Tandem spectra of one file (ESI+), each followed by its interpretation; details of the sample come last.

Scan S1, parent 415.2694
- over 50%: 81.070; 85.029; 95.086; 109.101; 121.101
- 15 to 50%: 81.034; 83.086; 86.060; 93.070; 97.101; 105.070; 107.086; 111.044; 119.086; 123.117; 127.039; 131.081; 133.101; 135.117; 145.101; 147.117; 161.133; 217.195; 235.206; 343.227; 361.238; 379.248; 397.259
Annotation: Losses from the precursor: H2O to 397.259, 2 H2O to 379.248, 3 H2O to 361.238, C6H12O6 to 235.206. Fragments with one fitting formula: 161.133 C12H17+, 147.117 C11H15+, 145.101 C11H13+, 135.117 C10H15+, 133.101 C10H13+, 131.081 C5H11N2O2+, 123.117 C9H15+, 121.101 C9H13+, 119.086 C9H11+, 109.101 C8H13+, 107.086 C8H11+, 105.070 C8H9+, 97.101 C7H13+, 95.086 C7H11+, 93.070 C7H9+, 86.060 C4H8NO+, 85.029 C4H5O2+, 83.086 C6H11+, 81.070 C6H9+, 81.034 C5H5O+. Retention 3.5 min.

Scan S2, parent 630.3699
- over 50%: 217.195 [C16H25+]; 235.206 [C16H27O+]; 397.259; 415.269
- 15 to 50%: 81.070 [C6H9+]; 83.086 [C6H11+]; 85.029 [C4H5O2+]; 95.086 [C7H11+]; 97.101 [C7H13+]; 109.101 [C8H13+]; 121.101 [C9H13+]; 123.117 [C9H15+]; 127.039 [C6H7O3+]; 147.117 [C11H15+]; 161.133 [C12H17+]; 197.190 [C13H25O+]; 253.216 [C16H29O2+]; 271.227 [C16H31O3+]; 343.228 [C22H31O3+]; 361.240; 379.249
- up to 15%: 109.028 [C6H5O2+]; 111.117 [C8H15+]; 135.117 [C10H15+]; 137.132 [C10H17+]; 145.050 [C6H9O4+]; 179.180 [C13H23+]; 201.076 [C9H13O5+]
Annotation: Tentative composition C28H56NO14+. Another ion of the same compound would help confirm this. Confidence 0.75. Retention 3.5 min.

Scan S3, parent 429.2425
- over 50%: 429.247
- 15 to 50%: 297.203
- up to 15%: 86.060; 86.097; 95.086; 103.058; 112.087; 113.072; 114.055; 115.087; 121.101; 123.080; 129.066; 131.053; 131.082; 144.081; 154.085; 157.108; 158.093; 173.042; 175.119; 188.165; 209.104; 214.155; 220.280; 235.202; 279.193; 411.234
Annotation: Fragments with one fitting formula: 157.108 C6H13N4O+, 144.081 C10H10N+, 129.066 C5H9N2O2+, 121.101 C9H13+, 115.087 C5H11N2O+, 114.055 C5H8NO2+, 113.072 C5H9N2O+, 112.087 C5H10N3+, 95.086 C7H11+, 86.097 C5H12N+, 86.060 C4H8NO+. Commonly read as 86.097 (leucine or isoleucine immonium), though other structures fit. Retention 3.6 min.

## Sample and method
Sample origin: Amycolatopsis
MS platform: Q-Exactive
Study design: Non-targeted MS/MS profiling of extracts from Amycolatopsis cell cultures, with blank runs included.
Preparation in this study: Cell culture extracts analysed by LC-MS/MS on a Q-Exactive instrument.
Material: cell culture extract
Method: Q-Exactive LC-MS/MS
Title: Amycolatopsis Extracts
Repository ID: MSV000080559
